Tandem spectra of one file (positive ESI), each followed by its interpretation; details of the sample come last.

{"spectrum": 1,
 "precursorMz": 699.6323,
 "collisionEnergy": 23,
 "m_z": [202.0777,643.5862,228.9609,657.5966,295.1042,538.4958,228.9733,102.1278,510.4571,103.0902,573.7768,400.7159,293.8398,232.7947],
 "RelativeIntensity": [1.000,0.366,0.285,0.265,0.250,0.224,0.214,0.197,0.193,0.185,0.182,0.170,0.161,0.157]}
Composition C42H84NO6+; not identified further. The selected precursor is its M+1 isotope peak. tR 13.6 min.

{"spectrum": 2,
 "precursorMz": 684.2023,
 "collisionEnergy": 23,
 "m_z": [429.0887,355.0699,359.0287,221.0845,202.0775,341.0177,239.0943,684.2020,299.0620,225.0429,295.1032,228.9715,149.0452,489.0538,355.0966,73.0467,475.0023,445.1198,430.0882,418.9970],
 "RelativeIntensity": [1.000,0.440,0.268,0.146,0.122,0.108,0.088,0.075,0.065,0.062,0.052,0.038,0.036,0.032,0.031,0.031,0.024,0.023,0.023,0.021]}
Likely siloxane background ion. (p = 0.95). tR 13.6 min.

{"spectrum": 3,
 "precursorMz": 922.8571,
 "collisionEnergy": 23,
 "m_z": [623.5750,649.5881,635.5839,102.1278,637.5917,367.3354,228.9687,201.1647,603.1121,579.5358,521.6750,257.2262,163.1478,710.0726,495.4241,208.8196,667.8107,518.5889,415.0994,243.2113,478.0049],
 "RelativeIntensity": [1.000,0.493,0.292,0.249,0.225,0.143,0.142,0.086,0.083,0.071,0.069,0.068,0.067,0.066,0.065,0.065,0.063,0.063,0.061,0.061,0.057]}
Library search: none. No formula scored well. tR 13.6 min.

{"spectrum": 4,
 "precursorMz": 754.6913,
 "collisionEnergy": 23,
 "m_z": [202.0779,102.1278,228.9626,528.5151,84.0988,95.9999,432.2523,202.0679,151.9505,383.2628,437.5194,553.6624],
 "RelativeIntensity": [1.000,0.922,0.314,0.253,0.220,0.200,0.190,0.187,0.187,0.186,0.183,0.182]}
Tentative composition C46H92NO6+. tR 13.6 min.

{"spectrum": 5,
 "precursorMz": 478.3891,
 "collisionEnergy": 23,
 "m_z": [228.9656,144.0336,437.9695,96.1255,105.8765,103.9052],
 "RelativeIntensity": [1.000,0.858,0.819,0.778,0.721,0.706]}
Tentative composition C29H52NO4+. A better scan would help confirm this. Some main peaks are unassigned, so the spectrum may be mixed. The spectrum may be mixed. tR 13.7 min.

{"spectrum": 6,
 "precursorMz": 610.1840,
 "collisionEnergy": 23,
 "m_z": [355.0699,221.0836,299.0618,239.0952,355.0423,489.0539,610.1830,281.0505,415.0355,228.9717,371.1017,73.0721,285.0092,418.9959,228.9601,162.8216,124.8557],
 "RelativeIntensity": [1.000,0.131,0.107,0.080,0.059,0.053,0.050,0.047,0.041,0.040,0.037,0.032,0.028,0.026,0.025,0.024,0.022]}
Likely siloxane background ion. (p = 0.95). tR 13.6 min.

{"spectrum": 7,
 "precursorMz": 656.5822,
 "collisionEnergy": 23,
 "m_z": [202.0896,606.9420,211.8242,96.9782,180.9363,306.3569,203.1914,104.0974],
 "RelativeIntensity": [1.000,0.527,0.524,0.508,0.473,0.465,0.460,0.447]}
Tentative composition C39H78NO6+. A better scan would help confirm this. Some main peaks are unassigned, so the spectrum may be mixed. tR 13.7 min.

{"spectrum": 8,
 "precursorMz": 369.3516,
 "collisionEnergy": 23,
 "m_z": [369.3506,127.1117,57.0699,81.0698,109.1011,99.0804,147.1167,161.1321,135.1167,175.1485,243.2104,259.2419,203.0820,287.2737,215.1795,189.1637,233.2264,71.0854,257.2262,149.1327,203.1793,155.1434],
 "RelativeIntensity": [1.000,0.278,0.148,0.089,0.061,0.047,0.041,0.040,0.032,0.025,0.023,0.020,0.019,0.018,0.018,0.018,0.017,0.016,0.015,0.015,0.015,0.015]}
Assigned ions: 147.1167 C11H15+, 109.1011 C8H13+, 81.0698 C6H9+, 57.0699 C4H9+. Composition C27H45+; not identified further. (p = 1.00). tR 13.7 min.

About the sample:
Species: Homo sapiens
Acquired on: Thermo Orbitrap Exploris 240
Treatment: HCMV infection (TB40/E-GFP)
Strain: HFF-hTERT fibroblasts
Material: cultured fibroblast cells
Time: 72 hours post infection
Run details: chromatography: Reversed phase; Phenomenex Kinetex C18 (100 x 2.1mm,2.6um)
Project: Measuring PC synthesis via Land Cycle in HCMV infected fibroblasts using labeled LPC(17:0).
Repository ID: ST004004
